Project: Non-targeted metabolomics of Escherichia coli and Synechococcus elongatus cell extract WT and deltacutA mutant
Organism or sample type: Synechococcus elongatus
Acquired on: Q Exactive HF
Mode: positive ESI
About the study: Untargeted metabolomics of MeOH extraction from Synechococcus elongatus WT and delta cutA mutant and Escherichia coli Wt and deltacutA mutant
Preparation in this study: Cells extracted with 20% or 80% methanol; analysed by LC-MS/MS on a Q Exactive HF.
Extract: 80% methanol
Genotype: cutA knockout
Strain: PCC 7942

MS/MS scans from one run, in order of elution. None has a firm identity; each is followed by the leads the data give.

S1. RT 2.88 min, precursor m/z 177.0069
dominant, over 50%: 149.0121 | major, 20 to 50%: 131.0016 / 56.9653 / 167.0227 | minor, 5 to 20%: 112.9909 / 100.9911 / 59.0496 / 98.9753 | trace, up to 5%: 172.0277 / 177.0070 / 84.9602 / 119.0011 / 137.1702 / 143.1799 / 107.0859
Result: Reads as calcium adduct ion (CaC4H9O5+).

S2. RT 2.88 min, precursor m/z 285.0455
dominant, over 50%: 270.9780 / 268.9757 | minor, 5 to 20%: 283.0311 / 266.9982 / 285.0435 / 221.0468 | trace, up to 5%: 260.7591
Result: Likely inorganic or metal-containing ion.

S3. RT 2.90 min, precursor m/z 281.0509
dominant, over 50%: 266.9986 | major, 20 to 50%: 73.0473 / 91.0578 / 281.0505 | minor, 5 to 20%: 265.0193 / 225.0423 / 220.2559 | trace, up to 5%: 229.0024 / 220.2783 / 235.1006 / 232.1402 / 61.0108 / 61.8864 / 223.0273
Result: Likely siloxane background ion.

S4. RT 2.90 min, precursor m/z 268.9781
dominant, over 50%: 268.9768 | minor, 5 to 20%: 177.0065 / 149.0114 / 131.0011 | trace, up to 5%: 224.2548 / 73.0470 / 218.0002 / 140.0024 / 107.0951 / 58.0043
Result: Likely inorganic or metal-containing ion. A better scan would help confirm this.

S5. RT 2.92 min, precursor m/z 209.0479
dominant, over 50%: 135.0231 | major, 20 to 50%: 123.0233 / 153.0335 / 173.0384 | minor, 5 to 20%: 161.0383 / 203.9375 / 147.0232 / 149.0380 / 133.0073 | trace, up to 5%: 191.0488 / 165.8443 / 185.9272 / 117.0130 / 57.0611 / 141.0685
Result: Reads as calcium adduct ion (CaC9H13O3+).

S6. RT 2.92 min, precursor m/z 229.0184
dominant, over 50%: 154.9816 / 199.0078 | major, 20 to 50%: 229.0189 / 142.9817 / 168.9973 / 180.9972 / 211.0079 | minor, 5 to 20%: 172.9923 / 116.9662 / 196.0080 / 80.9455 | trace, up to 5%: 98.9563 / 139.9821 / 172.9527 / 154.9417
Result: Losses from the precursor: H2O to 211.0079, CH2O to 199.0078, C2H4O2 to 168.9973.

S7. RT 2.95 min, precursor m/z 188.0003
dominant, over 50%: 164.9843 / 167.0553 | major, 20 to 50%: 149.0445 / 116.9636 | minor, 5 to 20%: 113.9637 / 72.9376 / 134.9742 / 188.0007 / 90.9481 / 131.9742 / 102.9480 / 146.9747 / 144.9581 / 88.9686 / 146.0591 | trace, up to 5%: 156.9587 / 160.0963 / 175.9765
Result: Likely inorganic or metal-containing ion.

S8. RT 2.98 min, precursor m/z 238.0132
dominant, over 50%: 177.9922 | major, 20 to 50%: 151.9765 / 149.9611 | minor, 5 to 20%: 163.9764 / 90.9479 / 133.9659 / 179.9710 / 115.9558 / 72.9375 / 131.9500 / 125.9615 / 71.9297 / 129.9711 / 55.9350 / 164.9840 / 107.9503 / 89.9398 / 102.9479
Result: Likely inorganic or metal-containing ion.

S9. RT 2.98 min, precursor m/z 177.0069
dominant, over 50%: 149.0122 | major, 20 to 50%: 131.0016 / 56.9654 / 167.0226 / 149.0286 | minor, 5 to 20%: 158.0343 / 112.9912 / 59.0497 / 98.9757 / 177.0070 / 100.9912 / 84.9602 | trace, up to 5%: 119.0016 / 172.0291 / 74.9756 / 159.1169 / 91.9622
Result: Reads as calcium adduct ion (CaC4H9O5+).

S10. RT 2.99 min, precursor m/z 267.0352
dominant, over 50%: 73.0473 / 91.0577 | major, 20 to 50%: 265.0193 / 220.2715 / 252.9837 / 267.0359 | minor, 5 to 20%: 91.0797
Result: Likely siloxane background ion. A better scan would help confirm this.

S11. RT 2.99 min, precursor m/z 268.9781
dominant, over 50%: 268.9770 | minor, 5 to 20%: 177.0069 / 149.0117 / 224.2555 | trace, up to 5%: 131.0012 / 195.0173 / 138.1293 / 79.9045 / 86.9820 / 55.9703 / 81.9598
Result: Likely inorganic or metal-containing ion. A better scan would help confirm this.

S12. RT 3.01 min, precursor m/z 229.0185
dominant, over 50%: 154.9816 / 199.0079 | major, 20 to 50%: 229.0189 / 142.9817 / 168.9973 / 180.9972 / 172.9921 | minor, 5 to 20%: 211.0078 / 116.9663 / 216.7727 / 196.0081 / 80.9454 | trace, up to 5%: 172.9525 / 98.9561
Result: Losses from the precursor: H2O to 211.0078, CH2O to 199.0079, C2H4O2 to 168.9973.

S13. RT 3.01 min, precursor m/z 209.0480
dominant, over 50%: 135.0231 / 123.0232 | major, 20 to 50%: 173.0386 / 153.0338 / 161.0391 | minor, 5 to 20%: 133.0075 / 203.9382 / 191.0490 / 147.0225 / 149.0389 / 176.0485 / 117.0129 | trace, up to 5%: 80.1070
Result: Reads as calcium adduct ion (CaC9H13O3+).

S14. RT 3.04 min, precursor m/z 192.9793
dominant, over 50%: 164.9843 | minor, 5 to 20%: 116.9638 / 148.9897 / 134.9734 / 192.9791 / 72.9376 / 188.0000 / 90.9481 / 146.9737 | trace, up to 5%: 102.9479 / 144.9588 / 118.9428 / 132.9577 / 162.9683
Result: Likely inorganic or metal-containing ion.

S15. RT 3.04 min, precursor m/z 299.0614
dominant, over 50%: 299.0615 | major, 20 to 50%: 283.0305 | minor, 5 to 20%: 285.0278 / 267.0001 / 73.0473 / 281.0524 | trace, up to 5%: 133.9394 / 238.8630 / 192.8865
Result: Likely metal adduct ion.
